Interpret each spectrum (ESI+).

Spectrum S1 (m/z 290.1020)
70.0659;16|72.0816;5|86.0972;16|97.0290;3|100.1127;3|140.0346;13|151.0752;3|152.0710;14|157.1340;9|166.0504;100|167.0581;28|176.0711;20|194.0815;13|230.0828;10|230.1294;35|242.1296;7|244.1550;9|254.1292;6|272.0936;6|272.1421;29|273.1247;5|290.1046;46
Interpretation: Likely formula C15H15NO5 ([M+H]+, ion C15H16NO5+). Retention time: 355 s.
Assigned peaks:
- 70.0659 C4H8N+
- 72.0816 C4H10N+
- 140.0346 C6H6NO3+
- 152.0710 C8H10NO2+
- 166.0504 C8H8NO3+
- 167.0581 C8H9NO3+•
- 176.0711 C10H10NO2+
- 194.0815 C10H12NO3+
- 230.0828 C13H12NO3+
- 272.0936 C15H14NO4+
- 290.1046 C15H16NO5+ (precursor)

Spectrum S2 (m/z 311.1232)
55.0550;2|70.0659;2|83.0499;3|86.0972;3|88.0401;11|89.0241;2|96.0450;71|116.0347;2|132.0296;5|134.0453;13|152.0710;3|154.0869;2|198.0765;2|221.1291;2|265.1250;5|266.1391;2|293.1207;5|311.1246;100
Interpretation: Tentative composition C14H19N2O6+. This spectrum alone may not be enough to confirm it. Retention time: 355 s.
Assigned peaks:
- 83.0499 C5H7O+
- 86.0972 C5H12N+
- 88.0401 C3H6NO2+
- 96.0450 C5H6NO+
- 132.0296 C4H6NO4+
- 134.0453 C4H8NO4+
- 152.0710 C8H10NO2+
- 311.1246 C14H19N2O6+ (precursor)

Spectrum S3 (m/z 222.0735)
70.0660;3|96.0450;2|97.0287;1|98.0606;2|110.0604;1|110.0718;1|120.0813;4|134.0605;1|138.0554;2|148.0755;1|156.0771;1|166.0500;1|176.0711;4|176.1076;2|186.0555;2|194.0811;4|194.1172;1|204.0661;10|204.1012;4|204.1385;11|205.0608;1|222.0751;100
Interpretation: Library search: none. No formula scored well. Small ions: 156.0771 C6H10N3O2+, 138.0554 C7H8NO2+, 120.0813 C8H10N+, 110.0604 C6H8NO+, 98.0606 C5H8NO+, 97.0287 C5H5O2+, 96.0450 C5H6NO+, 70.0660 C4H8N+. Commonly read as 120.0813 (phenylalanine immonium), 70.0660 (proline immonium), though other structures fit. Retention time: 355 s.

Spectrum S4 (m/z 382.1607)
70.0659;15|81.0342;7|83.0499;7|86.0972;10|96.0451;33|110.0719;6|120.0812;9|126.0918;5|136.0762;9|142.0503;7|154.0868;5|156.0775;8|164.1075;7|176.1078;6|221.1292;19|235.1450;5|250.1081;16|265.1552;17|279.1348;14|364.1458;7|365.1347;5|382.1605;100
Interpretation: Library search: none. Tentative formulas, best first: C17H24N3O7+ (score 0.85, explains 96%). Top candidate: [M+H]+ of C17H23N3O7. Assuming C17H24N3O7+: fragments: 365.1347 C17H21N2O7+, 279.1348 C14H19N2O4+, 265.1552 C14H21N2O3+, 250.1081 C13H16NO4+, 235.1450 C13H19N2O2+, 221.1292 C12H17N2O2+, 176.1078 C11H14NO+, 164.1075 C10H14NO+, 156.0775 C6H10N3O2+, 154.0868 C8H12NO2+, 142.0503 C6H8NO3+, 136.0762 C8H10NO+, 126.0918 C7H12NO+, 120.0812 C8H10N+, 110.0719 C5H8N3+, 96.0451 C5H6NO+, 86.0972 C5H12N+, 83.0499 C5H7O+, 81.0342 C5H5O+, 70.0659 C4H8N+. Retention time: 355 s.

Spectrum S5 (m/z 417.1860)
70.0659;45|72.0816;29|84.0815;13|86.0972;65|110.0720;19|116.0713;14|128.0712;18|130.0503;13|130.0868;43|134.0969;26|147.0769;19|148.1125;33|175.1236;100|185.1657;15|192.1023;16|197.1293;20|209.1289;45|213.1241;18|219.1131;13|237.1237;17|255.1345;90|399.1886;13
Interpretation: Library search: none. Tentative formulas, best first: C18H29N2O9+ (score 0.29, explains 96%). Precursor loses C6H10O5 to 255.1345, C6H12O6 to 237.1237. Small ions: 148.1125 C10H14N+, 147.0769 C5H11N2O3+, 134.0969 C9H12N+, 130.0868 C6H12NO2+, 130.0503 C5H8NO3+, 128.0712 C6H10NO2+, 116.0713 C5H10NO2+, 110.0720 C5H8N3+, 86.0972 C5H12N+, 84.0815 C5H10N+, 72.0816 C4H10N+, 70.0659 C4H8N+. Commonly read as 110.0720 (histidine immonium), 86.0972 (leucine or isoleucine immonium), 70.0659 (proline immonium), though other structures fit. Retention time: 355 s.

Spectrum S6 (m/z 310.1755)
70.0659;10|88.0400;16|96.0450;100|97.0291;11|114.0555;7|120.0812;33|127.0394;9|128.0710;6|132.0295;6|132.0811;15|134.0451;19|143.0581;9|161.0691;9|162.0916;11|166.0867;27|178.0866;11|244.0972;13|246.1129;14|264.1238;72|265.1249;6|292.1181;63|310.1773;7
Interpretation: [M+H]+ of C15H23N3O4; a weak lead is Pro-Pro-Pro, O=C(O)C1CCCN1C(=O)C1CCCN1C(=O)C1CCCN1 or something close to it. Retention time: 355 s.
Candidates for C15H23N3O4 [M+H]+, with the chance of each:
- 57% Pro-Pro-Pro, O=C(O)C1CCCN1C(=O)C1CCCN1C(=O)C1CCCN1
- 43% other
Assigned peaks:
- 70.0659 C4H8N+
- 88.0400 C3H6NO2+
- 96.0450 C5H6NO+
- 97.0291 C5H5O2+
- 114.0555 C5H8NO2+
- 120.0812 C8H10N+
- 127.0394 C6H7O3+
- 128.0710 C6H10NO2+
- 132.0295 C4H6NO4+
- 132.0811 C9H10N+
- 134.0451 C4H8NO4+
- 162.0916 C10H12NO+
- 166.0867 C9H12NO2+
- 178.0866 C10H12NO2+
- 246.1129 C14H16NO3+
- 264.1238 C14H18NO4+
- 310.1773 C15H24N3O4+ (precursor)

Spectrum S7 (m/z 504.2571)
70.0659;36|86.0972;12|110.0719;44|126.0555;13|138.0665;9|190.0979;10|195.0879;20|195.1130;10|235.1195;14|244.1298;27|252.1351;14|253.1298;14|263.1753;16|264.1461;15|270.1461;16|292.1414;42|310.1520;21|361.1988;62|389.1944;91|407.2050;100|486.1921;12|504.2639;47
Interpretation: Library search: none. No formula scored well. Small ions: 138.0665 C6H8N3O+, 126.0555 C6H8NO2+, 110.0719 C5H8N3+, 86.0972 C5H12N+, 70.0659 C4H8N+. Commonly read as 110.0719 (histidine immonium), 70.0659 (proline immonium), though other structures fit. Retention time: 355 s.

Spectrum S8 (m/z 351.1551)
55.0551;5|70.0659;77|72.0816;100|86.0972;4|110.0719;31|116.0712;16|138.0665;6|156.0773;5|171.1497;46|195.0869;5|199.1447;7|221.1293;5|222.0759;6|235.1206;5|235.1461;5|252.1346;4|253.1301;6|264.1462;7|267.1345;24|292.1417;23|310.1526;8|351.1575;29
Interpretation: Tentative composition C17H23N2O6+. This scan alone may not settle the call. Retention time: 356 s.
Assigned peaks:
- 55.0551 C4H7+
- 70.0659 C4H8N+
- 72.0816 C4H10N+
- 86.0972 C5H12N+
- 116.0712 C5H10NO2+
- 171.1497 C9H19N2O+
- 195.0869 C7H15O6+
- 199.1447 C10H19N2O2+
- 221.1293 C12H17N2O2+
- 235.1461 C13H19N2O2+
- 267.1345 C13H19N2O4+
- 351.1575 C17H23N2O6+ (precursor)

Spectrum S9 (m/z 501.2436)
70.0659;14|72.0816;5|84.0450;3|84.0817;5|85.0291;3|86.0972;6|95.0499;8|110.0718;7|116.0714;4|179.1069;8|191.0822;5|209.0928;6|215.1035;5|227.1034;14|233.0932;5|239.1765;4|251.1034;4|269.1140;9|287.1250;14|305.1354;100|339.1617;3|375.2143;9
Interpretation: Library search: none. Tentative formulas, best first: C23H37N2O10+ (score 0.60, explains 95%). Assuming C23H37N2O10+: assigned ions: 375.2143 C17H31N2O7+, 305.1354 C12H21N2O7+, 287.1250 C12H19N2O6+, 269.1140 C12H17N2O5+, 251.1034 C12H15N2O4+, 239.1765 C13H23N2O2+, 233.0932 C12H13N2O3+, 227.1034 C10H15N2O4+, 215.1035 C9H15N2O4+, 209.0928 C10H13N2O3+, 191.0822 C10H11N2O2+, 179.1069 C11H15O2+, 116.0714 C5H10NO2+, 95.0499 C6H7O+, 86.0972 C5H12N+, 84.0817 C5H10N+, 72.0816 C4H10N+, 70.0659 C4H8N+. Retention time: 356 s.

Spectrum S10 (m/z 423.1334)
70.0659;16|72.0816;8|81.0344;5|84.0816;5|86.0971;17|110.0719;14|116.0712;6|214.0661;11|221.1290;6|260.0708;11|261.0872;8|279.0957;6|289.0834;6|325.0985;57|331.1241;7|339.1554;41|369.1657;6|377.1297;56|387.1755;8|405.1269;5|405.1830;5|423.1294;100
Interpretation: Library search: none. Tentative formulas, best first: C18H23N4O6S+ (score 0.53, explains 89%). Top candidate: [M+H]+ of C18H22N4O6S. Assuming C18H23N4O6S+: fragment formulas: 377.1297 C17H21N4O4S+, 331.1241 C16H19N4O2S+, 325.0985 C13H17N4O4S+, 289.0834 C14H13N2O5+, 279.0957 C17H15N2S+, 221.1290 C12H17N2O2+, 116.0712 C5H10NO2+, 110.0719 C5H8N3+, 86.0971 C5H12N+, 84.0816 C5H10N+, 81.0344 C5H5O+, 72.0816 C4H10N+, 70.0659 C4H8N+. Precursor loses CH2O2 to 377.1297. Retention time: 356 s.

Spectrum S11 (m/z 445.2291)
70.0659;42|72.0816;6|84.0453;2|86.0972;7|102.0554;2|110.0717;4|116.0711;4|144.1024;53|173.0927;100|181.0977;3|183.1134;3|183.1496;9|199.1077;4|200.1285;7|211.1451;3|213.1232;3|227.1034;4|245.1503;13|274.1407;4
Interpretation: Likely formula C19H32N4O8 ([M+H]+, ion C19H33N4O8+). This scan alone may not settle the call. Retention time: 356 s.
Assigned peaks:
- 70.0659 C4H8N+
- 72.0816 C4H10N+
- 86.0972 C5H12N+
- 116.0711 C5H10NO2+
- 144.1024 C7H14NO2+
- 173.0927 C7H13N2O3+
- 183.1496 C10H19N2O+
- 200.1285 C10H18NO3+
- 245.1503 C11H21N2O4+

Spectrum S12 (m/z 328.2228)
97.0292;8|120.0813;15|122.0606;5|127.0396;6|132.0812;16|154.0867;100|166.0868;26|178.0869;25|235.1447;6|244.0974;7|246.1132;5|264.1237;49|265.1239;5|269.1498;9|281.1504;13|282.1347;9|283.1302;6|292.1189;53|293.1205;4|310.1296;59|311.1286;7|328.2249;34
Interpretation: Tentative composition C16H30N3O4+. This spectrum alone may not be enough to confirm it. Retention time: 356 s.
Assigned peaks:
- 97.0292 C5H5O2+
- 120.0813 C8H10N+
- 122.0606 C7H8NO+
- 127.0396 C6H7O3+
- 132.0812 C9H10N+
- 154.0867 C8H12NO2+
- 166.0868 C9H12NO2+
- 178.0869 C10H12NO2+
- 235.1447 C13H19N2O2+
- 269.1498 C13H21N2O4+
- 328.2249 C16H30N3O4+ (precursor)

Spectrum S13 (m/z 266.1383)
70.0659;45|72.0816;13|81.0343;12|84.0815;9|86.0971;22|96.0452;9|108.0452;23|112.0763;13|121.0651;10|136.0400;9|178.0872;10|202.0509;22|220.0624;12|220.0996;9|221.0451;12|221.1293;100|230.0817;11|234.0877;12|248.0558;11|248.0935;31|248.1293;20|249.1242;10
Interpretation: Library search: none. No formula scored well. Precursor loses H2O to 248.1293. Small ions: 121.0651 C8H9O+, 112.0763 C6H10NO+, 108.0452 C6H6NO+, 96.0452 C5H6NO+, 86.0971 C5H12N+, 84.0815 C5H10N+, 81.0343 C5H5O+, 72.0816 C4H10N+, 70.0659 C4H8N+. Commonly read as 86.0971 (leucine or isoleucine immonium), 70.0659 (proline immonium), though other structures fit. Retention time: 357 s.

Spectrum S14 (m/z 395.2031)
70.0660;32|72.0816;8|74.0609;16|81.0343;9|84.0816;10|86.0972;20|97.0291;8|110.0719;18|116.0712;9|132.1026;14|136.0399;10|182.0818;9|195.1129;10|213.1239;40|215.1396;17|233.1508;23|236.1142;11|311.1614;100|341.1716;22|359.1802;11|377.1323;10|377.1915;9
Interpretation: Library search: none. Tentative formulas, best first: C16H31N2O9+ (score 0.28, explains 80%). Precursor loses C6H10O5 to 233.1508. Small ions: 132.1026 C6H14NO2+, 116.0712 C5H10NO2+, 110.0719 C5H8N3+, 97.0291 C5H5O2+, 86.0972 C5H12N+, 84.0816 C5H10N+, 81.0343 C5H5O+, 74.0609 C3H8NO+, 72.0816 C4H10N+, 70.0660 C4H8N+. Commonly read as 110.0719 (histidine immonium), 86.0972 (leucine or isoleucine immonium), 70.0660 (proline immonium), though other structures fit. Retention time: 357 s.

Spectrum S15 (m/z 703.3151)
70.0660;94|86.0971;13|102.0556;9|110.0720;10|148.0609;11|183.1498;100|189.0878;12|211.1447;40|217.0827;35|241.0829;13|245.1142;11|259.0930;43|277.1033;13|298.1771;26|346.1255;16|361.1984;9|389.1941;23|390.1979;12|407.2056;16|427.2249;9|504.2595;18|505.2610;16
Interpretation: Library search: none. No formula scored well. Small ions: 110.0720 C5H8N3+, 102.0556 C4H8NO2+, 86.0971 C5H12N+, 70.0660 C4H8N+. Commonly read as 70.0660 (proline immonium), though other structures fit. Retention time: 357 s.

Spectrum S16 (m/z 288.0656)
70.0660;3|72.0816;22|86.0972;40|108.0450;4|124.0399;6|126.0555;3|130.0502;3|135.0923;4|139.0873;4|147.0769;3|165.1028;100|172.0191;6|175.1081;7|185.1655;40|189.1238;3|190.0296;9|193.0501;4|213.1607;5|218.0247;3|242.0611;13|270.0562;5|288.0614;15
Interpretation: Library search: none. No formula scored well. Precursor loses CH2O2 to 242.0611. Small ions: 165.1028 C9H13N2O+, 124.0399 C6H6NO2+, 86.0972 C5H12N+, 72.0816 C4H10N+. Commonly read as 86.0972 (leucine or isoleucine immonium), though other structures fit. Retention time: 357 s.

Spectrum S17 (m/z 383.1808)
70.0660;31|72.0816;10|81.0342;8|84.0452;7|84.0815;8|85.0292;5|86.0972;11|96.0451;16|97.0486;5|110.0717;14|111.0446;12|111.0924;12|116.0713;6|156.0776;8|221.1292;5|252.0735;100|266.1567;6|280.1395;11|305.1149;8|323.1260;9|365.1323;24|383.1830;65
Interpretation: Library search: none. No formula scored well. Small ions: 156.0776 C6H10N3O2+, 116.0713 C5H10NO2+, 111.0924 C6H11N2+, 111.0446 C6H7O2+, 110.0717 C5H8N3+, 96.0451 C5H6NO+, 86.0972 C5H12N+, 85.0292 C4H5O2+, 84.0815 C5H10N+, 84.0452 C4H6NO+, 81.0342 C5H5O+, 72.0816 C4H10N+, 70.0660 C4H8N+. Commonly read as 70.0660 (proline immonium), though other structures fit. Retention time: 357 s.

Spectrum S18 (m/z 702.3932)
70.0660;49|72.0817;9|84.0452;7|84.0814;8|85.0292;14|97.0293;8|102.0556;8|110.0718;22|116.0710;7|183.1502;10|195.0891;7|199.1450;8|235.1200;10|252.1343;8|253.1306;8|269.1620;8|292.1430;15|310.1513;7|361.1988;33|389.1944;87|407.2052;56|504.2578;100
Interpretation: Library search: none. No formula scored well. Small ions: 116.0710 C5H10NO2+, 110.0718 C5H8N3+, 102.0556 C4H8NO2+, 97.0293 C5H5O2+, 85.0292 C4H5O2+, 84.0814 C5H10N+, 84.0452 C4H6NO+, 72.0817 C4H10N+, 70.0660 C4H8N+. Commonly read as 110.0718 (histidine immonium), 70.0660 (proline immonium), though other structures fit. Retention time: 357 s.

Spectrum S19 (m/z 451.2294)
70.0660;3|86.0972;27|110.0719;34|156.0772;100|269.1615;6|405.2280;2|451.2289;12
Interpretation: Tentative composition C20H31N6O6+. Likely class: Polypeptides. Retention time: 357 s.
Assigned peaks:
- 86.0972 C5H12N+
- 110.0719 C5H8N3+
- 156.0772 C6H10N3O2+
- 269.1615 C12H21N4O3+
- 451.2289 C20H31N6O6+ (precursor)

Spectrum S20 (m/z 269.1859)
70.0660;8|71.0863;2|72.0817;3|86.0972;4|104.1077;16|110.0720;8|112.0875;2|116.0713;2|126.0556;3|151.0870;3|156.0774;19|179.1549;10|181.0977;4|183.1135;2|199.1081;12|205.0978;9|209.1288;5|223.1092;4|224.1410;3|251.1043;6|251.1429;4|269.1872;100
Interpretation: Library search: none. No formula scored well. Small ions: 151.0870 C8H11N2O+, 126.0556 C6H8NO2+, 116.0713 C5H10NO2+, 104.1077 C5H14NO+, 86.0972 C5H12N+, 72.0817 C4H10N+, 71.0863 C5H11+, 70.0660 C4H8N+. Commonly read as 104.1077 (choline), 86.0972 (leucine or isoleucine immonium), 70.0660 (proline immonium), though other structures fit. Retention time: 357 s.

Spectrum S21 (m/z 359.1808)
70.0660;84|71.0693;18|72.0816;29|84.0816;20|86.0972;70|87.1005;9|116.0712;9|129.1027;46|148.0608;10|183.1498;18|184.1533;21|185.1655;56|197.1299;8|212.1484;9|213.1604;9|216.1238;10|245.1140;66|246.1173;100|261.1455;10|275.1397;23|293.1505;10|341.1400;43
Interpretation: The ion is C16H27N2O7+. This ion alone may not settle the call. Retention time: 358 s.
Assigned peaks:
- 70.0660 C4H8N+
- 72.0816 C4H10N+
- 84.0816 C5H10N+
- 86.0972 C5H12N+
- 116.0712 C5H10NO2+
- 129.1027 C6H13N2O+
- 148.0608 C5H10NO4+
- 183.1498 C10H19N2O+
- 185.1655 C10H21N2O+
- 197.1299 C10H17N2O2+
- 213.1604 C11H21N2O2+
- 216.1238 C10H18NO4+
- 245.1140 C10H17N2O5+
- 261.1455 C11H21N2O5+
- 275.1397 C15H19N2O3+
- 293.1505 C15H21N2O4+

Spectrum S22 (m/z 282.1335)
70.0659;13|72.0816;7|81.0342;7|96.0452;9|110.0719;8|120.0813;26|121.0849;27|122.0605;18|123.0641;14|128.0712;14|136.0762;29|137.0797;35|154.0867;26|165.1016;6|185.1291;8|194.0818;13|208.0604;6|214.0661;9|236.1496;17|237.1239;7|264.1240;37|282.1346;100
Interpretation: Likely formula C14H19NO5 ([M+H]+, ion C14H20NO5+). Retention time: 358 s.
Assigned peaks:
- 70.0659 C4H8N+
- 72.0816 C4H10N+
- 81.0342 C5H5O+
- 96.0452 C5H6NO+
- 120.0813 C8H10N+
- 122.0605 C7H8NO+
- 128.0712 C6H10NO2+
- 136.0762 C8H10NO+
- 154.0867 C8H12NO2+
- 194.0818 C10H12NO3+
- 264.1240 C14H18NO4+
- 282.1346 C14H20NO5+ (precursor)

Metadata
Source given for the study: cereal vinegar sediment (food)
MS platform: Q Exactive HF-X
Sample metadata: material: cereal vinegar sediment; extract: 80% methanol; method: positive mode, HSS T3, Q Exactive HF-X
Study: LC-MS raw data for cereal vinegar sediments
